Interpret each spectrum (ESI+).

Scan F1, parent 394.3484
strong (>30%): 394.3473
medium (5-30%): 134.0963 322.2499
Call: Composition C28H44N+; not identified further. A better scan would help confirm this. Observed at 9.9 min.

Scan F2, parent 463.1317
strong (>30%): 207.0326 223.0646 225.0429 281.0529 299.0624 300.0638
medium (5-30%): 149.0439 226.0481 227.0415 266.9993 282.0497 285.0090 301.0655 355.0710
Call: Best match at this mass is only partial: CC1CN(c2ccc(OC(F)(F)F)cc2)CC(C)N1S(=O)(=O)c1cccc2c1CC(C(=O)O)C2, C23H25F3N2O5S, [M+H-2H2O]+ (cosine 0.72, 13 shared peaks). No confident formula. Observed at 7.7 min.

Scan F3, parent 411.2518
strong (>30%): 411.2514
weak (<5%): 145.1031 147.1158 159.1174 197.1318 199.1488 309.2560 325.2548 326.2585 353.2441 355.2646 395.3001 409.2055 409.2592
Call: Composition C24H36NaO4+; not identified further. A better scan would help confirm this. Observed at 5.7 min.

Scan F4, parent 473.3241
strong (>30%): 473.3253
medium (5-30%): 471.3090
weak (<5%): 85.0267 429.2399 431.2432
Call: Ion formula probably C27H46NaO5+. A better scan would help confirm this. Observed at 6.1 min.

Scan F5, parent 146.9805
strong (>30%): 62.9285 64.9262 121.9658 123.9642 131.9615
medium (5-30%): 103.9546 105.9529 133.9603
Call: Likely inorganic or metal-containing ion. Observed at 10.2 min.

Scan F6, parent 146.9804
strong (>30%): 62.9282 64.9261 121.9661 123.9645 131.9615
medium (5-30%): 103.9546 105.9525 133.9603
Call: Likely inorganic or metal-containing ion. Observed at 9.6 min.

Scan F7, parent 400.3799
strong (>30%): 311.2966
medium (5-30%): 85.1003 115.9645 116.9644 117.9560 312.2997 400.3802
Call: Composition C24H50NO3+; not identified further. A better scan would help confirm this. Observed at 7.5 min.

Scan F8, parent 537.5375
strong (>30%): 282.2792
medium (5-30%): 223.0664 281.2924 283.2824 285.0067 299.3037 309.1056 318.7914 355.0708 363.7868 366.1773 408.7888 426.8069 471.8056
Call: C34H69N2O2+; most likely C34H68N2O2 as [M+H]+. No structure assigned. Observed at 10.0 min.
Structure candidates for C34H68N2O2 [M+H]+, most likely first: N-[2-(hexadecanoylamino)ethyl]hexadecanamide, CCCCCCCCCCCCCCCC(=O)NCCNC(=O)CCCCCCCCCCCCCCC 0.23 | 2-hexyl-N-[2-(2-hexyldecanoylamino)ethyl]decanamide, CCCCCCCCC(CCCCCC)C(=O)NCCNC(=O)C(CCCCCC)CCCCCCCC 0.04 | none of these 0.73

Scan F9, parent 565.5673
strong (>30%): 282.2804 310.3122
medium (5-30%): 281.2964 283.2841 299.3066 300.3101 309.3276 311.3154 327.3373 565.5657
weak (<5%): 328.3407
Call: Likely N-[2-(hexadecanoylamino)ethyl]octadecanamide, CCCCCCCCCCCCCCCCCC(=O)NCCNC(=O)CCCCCCCCCCCCCCC or a close isomer (C36H72N2O2, [M+H]+). Class: Fatty Acyls. Observed at 9.7 min.
Structure candidates for C36H72N2O2 [M+H]+, most likely first: N-[2-(hexadecanoylamino)ethyl]octadecanamide, CCCCCCCCCCCCCCCCCC(=O)NCCNC(=O)CCCCCCCCCCCCCCC 0.73 | none of these 0.27

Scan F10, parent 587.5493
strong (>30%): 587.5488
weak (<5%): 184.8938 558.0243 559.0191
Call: Composition C36H72N2NaO2+; not identified further. Another ion of the same compound would help confirm this. Observed at 9.7 min.

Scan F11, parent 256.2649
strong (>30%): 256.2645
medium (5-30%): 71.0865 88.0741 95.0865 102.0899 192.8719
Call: Ion formula probably C16H34NO+. Observed at 7.8 min.

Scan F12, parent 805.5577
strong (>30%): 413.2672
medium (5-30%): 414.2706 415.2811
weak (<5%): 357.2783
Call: Tentatively CC(CCC(=O)O)C1CCC2C3C(O)CC4CC(OC(=O)CCC(C)C5CCC6C7C(O)CC8CC(O)CCC8(C)C7CC(O)C56C)CCC4(C)C3CCC12C or a related isomer (C48H78O8, [M+Na]+). Another ion of the same compound would help confirm this. Observed at 6.0 min.

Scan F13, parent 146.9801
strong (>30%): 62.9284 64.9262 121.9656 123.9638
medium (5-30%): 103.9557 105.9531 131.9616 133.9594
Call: Likely inorganic or metal-containing ion. Observed at 9.1 min.

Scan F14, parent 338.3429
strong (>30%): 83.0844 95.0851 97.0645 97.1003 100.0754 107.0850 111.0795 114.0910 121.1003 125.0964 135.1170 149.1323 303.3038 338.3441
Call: C22H44NO+; most likely C22H43NO as [M+H]+. No structure assigned. Class: Fatty Acyls. Observed at 9.2 min.

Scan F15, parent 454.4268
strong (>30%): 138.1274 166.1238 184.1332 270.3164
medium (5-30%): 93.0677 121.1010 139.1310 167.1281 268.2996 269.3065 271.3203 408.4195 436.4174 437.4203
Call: Tentatively 10-(octadecylamino)-10-oxodecanoic acid, CCCCCCCCCCCCCCCCCCNC(=O)CCCCCCCCC(=O)O or a related isomer (C28H55NO3, [M+H]+). Class: Fatty Acyls. Observed at 9.1 min.
Structure candidates for C28H55NO3 [M+H]+, most likely first: 10-(octadecylamino)-10-oxodecanoic acid, CCCCCCCCCCCCCCCCCCNC(=O)CCCCCCCCC(=O)O 0.69 | none of these 0.31

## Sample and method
Source: Acinonyx jubatus
Instrument: maXis
Study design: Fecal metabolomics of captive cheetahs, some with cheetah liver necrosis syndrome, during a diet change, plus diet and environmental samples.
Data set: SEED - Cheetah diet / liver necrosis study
